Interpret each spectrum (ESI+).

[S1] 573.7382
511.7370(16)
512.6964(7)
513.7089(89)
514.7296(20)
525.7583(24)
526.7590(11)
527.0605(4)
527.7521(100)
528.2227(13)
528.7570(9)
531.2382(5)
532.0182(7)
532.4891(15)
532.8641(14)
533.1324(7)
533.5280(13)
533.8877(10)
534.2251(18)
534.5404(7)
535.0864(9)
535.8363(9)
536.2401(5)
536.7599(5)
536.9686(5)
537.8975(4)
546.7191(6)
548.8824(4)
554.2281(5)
Likely inorganic or metal-containing ion. RT 1124 s.

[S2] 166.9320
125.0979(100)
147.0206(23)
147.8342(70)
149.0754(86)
Best ion formula, uncertain: C5HClNaOS+. Some main peaks are unassigned, so the spectrum may be mixed. RT 68 s.

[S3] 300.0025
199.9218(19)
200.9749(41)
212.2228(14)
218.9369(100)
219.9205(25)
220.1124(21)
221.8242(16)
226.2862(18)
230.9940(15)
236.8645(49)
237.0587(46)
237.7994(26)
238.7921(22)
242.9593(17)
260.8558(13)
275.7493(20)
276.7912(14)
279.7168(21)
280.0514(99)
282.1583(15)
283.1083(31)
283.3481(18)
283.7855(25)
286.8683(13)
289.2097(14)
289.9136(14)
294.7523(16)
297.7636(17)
Likely inorganic or metal-containing ion. RT 1101 s.

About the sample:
Sample origin: Fungi
Mass spectrometer: amaZon X
Preparation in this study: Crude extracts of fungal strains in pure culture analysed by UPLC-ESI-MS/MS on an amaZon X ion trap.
Sample: method: UPLC-ESI-MS/MS, amaZon X; material: crude extract of pure fungal culture; setting: root endosphere isolate
Title: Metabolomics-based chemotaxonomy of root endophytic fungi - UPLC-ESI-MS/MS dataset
